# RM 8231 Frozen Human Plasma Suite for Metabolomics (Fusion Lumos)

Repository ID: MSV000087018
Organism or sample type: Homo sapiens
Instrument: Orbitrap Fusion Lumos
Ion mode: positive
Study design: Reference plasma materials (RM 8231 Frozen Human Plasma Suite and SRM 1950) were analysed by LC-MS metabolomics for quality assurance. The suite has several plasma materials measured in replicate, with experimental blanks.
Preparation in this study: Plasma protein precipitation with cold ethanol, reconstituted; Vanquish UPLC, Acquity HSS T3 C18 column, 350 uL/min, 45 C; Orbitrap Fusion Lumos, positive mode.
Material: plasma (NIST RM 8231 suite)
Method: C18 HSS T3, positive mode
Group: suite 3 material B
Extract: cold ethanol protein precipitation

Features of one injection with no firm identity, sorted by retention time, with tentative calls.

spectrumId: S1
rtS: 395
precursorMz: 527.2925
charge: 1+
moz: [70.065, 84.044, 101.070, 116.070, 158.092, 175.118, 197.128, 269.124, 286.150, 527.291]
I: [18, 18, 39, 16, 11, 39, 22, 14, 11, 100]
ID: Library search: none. No confident formula. Fragments with one fitting formula: 158.092 C6H12N3O2+, 116.070 C5H10NO2+, 101.070 C4H9N2O+, 84.044 C4H6NO+, 70.065 C4H8N+. Possible markers: 84.044 (glutamate or glutamine fragment), 70.065 (proline immonium).

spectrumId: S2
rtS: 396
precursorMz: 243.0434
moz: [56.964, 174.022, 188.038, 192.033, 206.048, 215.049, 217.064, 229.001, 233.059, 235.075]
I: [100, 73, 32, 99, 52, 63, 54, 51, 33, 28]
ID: Probably not a sample metabolite as such: calcium adduct ion, CaC11H11N2O2+.

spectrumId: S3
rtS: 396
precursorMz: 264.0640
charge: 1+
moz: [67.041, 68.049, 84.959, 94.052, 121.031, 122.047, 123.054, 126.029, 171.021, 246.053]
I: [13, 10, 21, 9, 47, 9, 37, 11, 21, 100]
ion: [null, "C4H6N+", null, null, "C4H9O2S+", null, "C6H7N2O+", "C4H4N3O2+", "C6H7N2O2S+", "C8H12N3O4S+"]
ID: Tentatively [1-(2-ethylsulfonylethyl)-5-nitroimidazol-2-yl]methanol, CCS(=O)(=O)CCn1c([N+](=O)[O-])cnc1CO (C8H13N3O5S, [M+H]+). Likely class: Azoles.
Ranked candidates for C8H13N3O5S [M+H]+: [1-(2-ethylsulfonylethyl)-5-nitroimidazol-2-yl]methanol, CCS(=O)(=O)CCn1c([N+](=O)[O-])cnc1CO 54% | CCS(=O)(=O)CCn1cc([N+](=O)[O-])nc1CO (in silico) 4% | none of these 42%

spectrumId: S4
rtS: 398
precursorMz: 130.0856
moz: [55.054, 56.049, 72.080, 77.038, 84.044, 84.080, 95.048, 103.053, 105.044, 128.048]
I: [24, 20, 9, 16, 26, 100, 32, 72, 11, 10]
ion: ["C4H7+", "C3H6N+", "C4H10N+", "C6H5+", "C4H6NO+", "C5H10N+", "C6H7O+", null, null, null]
ID: C6H12NO2+; most likely C6H11NO2 as [M+H]+. No structure assigned.

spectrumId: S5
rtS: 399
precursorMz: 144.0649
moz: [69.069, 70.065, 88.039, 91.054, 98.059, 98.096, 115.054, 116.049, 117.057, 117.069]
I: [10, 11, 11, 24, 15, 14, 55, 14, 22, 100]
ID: The ion is C6H10NO3+. A better scan would help confirm this.

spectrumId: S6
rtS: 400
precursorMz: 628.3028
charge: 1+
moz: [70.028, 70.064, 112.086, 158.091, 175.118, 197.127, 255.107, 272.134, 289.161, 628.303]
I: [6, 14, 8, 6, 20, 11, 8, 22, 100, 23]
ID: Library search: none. No confident formula. Fragments with one fitting formula: 158.091 C6H12N3O2+, 112.086 C5H10N3+, 70.064 C4H8N+, 70.028 C3H4NO+.

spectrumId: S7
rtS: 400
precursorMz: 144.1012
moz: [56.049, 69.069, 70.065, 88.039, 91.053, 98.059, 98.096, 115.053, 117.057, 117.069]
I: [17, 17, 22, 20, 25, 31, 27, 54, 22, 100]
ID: The ion is C7H14NO2+. A better scan would help confirm this.

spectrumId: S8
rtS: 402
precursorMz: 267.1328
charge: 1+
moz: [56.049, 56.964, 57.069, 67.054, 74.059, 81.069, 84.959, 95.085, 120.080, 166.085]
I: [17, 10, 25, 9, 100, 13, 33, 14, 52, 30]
ion: ["C3H6N+", null, "C4H9+", "C5H7+", "C3H8NO+", "C6H9+", null, "C7H11+", "C8H10N+", "C9H12NO2+"]
ID: Likely H-Thr-Phe-OH, CC(O)C(N)C(=O)NC(Cc1ccccc1)C(=O)O or a close isomer (C13H18N2O4, [M+H]+).
Ranked candidates for C13H18N2O4 [M+H]+: H-Thr-Phe-OH, CC(O)C(N)C(=O)NC(Cc1ccccc1)C(=O)O 89% | none of these 11%

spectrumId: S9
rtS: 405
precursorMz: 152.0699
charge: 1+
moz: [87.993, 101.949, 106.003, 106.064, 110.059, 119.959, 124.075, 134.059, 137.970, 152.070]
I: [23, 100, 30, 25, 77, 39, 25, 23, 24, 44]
ion: [null, null, null, "C7H8N+", "C6H8NO+", null, "C7H10NO+", "C8H8NO+", null, "C8H10NO2+ (precursor)"]
ID: The ion is C8H10NO2+.

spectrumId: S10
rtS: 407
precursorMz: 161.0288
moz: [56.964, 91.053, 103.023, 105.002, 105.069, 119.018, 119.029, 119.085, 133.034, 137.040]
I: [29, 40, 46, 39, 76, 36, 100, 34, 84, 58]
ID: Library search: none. No confident formula. Precursor loses CO to 133.034, C2H2O to 119.018.

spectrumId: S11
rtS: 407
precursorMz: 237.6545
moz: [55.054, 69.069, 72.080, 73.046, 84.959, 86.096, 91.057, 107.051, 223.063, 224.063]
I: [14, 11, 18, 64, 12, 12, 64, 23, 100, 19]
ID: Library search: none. No confident formula.

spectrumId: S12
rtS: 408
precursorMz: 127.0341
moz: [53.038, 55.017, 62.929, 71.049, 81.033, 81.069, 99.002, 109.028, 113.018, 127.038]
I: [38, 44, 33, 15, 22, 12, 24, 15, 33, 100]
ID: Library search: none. No confident formula. Precursor loses C2H4 to 99.002. Fragments with one fitting formula: 71.049 C4H7O+.

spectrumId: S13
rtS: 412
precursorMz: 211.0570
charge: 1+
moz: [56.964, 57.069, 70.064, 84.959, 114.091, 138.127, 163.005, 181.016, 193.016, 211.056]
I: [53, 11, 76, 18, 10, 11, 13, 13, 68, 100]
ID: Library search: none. No confident formula. Fragments with one fitting formula: 57.069 C4H9+.

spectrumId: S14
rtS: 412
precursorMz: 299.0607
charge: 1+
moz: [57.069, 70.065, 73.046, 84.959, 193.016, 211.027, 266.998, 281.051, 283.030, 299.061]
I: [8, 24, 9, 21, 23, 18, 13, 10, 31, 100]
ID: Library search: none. No confident formula. Fragments with one fitting formula: 70.065 C4H8N+, 57.069 C4H9+. Possible markers: 70.065 (proline immonium).

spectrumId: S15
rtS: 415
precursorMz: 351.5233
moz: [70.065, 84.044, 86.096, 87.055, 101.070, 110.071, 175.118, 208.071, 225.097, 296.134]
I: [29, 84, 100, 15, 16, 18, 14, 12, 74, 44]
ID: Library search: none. No confident formula. Fragments with one fitting formula: 110.071 C5H8N3+, 101.070 C4H9N2O+, 87.055 C3H7N2O+, 86.096 C5H12N+, 84.044 C4H6NO+, 70.065 C4H8N+. Possible markers: 110.071 (histidine immonium), 84.044 (glutamate or glutamine fragment), 70.065 (proline immonium).

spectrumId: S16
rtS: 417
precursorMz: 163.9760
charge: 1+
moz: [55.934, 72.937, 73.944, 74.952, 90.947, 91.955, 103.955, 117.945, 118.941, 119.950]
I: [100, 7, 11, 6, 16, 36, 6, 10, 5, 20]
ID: Likely inorganic or metal-containing ion.

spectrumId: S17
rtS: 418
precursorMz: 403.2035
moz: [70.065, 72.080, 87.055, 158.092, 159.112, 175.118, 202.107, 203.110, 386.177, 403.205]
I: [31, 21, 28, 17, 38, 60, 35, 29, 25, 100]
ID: Possibly a dimer of the ion at 202.107. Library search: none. No confident formula. Fragments with one fitting formula: 87.055 C3H7N2O+, 72.080 C4H10N+, 70.065 C4H8N+. Possible markers: 70.065 (proline immonium).

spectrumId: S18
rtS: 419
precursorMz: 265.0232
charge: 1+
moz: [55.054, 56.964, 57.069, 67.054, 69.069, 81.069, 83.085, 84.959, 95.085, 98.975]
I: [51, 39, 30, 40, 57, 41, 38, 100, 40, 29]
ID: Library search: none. No confident formula. Fragments with one fitting formula: 57.069 C4H9+, 55.054 C4H7+.

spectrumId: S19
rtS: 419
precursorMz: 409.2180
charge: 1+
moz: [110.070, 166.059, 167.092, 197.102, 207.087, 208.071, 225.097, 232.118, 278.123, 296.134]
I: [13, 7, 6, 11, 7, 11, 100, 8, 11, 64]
ion: ["C5H8N3+", "C7H8N3O2+", "C7H11N4O+", "C8H13N4O2+", "C9H11N4O2+", "C9H10N3O3+", "C9H13N4O3+", "C11H14N5O+", "C12H16N5O3+", "C14H20N2O5+•"]
ID: Tentative composition C18H29N6O5+.

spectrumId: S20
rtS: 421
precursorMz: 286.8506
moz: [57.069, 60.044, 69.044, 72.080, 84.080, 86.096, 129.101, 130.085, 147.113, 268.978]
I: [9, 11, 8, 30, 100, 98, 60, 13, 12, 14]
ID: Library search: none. No confident formula. Fragments with one fitting formula: 86.096 C5H12N+, 84.080 C5H10N+, 72.080 C4H10N+, 69.044 C3H5N2+, 60.044 C2H6NO+, 57.069 C4H9+. Possible markers: 86.096 (leucine or isoleucine immonium), 84.080 (lysine or pipecolate immonium).

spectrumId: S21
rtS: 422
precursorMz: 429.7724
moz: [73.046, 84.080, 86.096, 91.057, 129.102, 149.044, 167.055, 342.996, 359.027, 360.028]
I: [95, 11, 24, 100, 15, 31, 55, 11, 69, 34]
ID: Likely siloxane background ion.

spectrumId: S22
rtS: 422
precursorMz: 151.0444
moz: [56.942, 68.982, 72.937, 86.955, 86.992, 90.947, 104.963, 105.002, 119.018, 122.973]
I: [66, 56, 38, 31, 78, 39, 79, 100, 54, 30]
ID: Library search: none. No confident formula. Precursor loses CH4O to 119.018, C2H6O to 105.002.

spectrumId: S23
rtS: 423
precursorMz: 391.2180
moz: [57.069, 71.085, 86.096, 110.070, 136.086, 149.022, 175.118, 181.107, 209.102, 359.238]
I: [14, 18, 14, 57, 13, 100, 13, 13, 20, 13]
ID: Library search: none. No confident formula. Fragments with one fitting formula: 136.086 C7H10N3+, 110.070 C5H8N3+, 86.096 C5H12N+, 71.085 C5H11+, 57.069 C4H9+. Possible markers: 110.070 (histidine immonium).

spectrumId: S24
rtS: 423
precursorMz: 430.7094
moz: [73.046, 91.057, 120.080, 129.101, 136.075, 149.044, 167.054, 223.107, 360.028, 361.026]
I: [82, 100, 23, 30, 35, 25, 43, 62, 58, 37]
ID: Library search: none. No confident formula. Fragments with one fitting formula: 149.044 C5H9O5+, 136.075 C8H10NO+, 129.101 C6H13N2O+, 120.080 C8H10N+. Possible markers: 136.075 (tyrosine immonium), 120.080 (phenylalanine immonium).

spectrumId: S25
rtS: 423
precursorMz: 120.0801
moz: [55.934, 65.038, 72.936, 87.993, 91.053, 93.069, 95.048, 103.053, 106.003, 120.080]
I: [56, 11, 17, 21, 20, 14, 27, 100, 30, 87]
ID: The ion is C8H10N+.

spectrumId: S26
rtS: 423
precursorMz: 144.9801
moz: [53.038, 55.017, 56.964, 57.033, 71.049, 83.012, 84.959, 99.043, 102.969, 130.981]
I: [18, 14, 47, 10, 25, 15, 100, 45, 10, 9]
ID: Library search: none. No confident formula. Precursor loses C2H2O to 102.969, C2H4O2 to 84.959.

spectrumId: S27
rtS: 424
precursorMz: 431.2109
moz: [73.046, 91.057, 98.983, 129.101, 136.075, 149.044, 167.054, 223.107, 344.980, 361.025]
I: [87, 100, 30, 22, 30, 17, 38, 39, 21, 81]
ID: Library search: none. No confident formula. Fragments with one fitting formula: 149.044 C5H9O5+, 136.075 C8H10NO+, 129.101 C6H13N2O+. Possible markers: 136.075 (tyrosine immonium).

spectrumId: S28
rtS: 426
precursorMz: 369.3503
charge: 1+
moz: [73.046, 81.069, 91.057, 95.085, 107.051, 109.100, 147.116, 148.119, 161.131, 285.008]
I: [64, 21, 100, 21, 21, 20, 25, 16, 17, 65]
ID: The ion is C27H45+. A better scan would help confirm this. Some main peaks are unassigned, so the spectrum may be mixed.

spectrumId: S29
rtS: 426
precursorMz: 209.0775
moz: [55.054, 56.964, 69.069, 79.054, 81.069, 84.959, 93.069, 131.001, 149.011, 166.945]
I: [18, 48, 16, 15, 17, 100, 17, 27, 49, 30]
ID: Tentative composition C9H14NaO4+. Another ion of the same compound would help confirm this. Some main peaks are unassigned, so the spectrum may be mixed.

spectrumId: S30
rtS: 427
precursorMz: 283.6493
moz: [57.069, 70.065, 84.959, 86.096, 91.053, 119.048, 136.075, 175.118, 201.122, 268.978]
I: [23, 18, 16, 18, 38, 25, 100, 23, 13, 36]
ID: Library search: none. No confident formula. Fragments with one fitting formula: 70.065 C4H8N+, 57.069 C4H9+. Possible markers: 70.065 (proline immonium).

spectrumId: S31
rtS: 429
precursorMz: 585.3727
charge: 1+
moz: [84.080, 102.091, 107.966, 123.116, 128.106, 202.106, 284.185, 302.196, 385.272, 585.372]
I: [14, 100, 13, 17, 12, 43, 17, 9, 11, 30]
ion: ["C5H10N+", "C5H12NO+", null, "C9H15+", "C7H14NO+", "C9H16NO4+", null, null, null, "C30H53N2O9+ (precursor)"]
ID: Tentative composition C30H53N2O9+.
Ranked candidates for C30H52N2O9 [M+H]+: CC1(C)CC(OC(=O)CCC(=O)OC2CC(C)(C)N(CCOC(=O)CCC(=O)O)C(C)(C)C2)CC(C)(C)N1CCO (in silico) 10% | none of these 90%

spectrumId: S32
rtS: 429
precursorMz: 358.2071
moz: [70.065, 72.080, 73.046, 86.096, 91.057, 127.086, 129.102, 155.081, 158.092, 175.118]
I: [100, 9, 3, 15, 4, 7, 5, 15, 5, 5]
ion: ["C4H8N+", "C4H10N+", null, "C5H12N+", null, "C6H11N2O+", "C6H13N2O+", "C7H11N2O2+", "C6H12N3O2+", "C6H15N4O2+"]
ID: Tentative composition C15H28N5O5+.

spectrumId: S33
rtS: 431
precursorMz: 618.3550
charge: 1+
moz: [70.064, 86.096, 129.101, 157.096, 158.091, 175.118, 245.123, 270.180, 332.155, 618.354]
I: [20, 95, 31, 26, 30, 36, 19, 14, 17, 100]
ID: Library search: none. No confident formula. Fragments with one fitting formula: 158.091 C6H12N3O2+, 157.096 C7H13N2O2+, 129.101 C6H13N2O+, 86.096 C5H12N+, 70.064 C4H8N+. Possible markers: 86.096 (leucine or isoleucine immonium), 70.064 (proline immonium).

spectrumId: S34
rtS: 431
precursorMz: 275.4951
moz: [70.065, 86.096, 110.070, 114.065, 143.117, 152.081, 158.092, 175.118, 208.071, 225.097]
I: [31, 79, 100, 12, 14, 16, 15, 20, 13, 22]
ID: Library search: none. No confident formula. Fragments with one fitting formula: 70.065 C4H8N+. Possible markers: 70.065 (proline immonium).
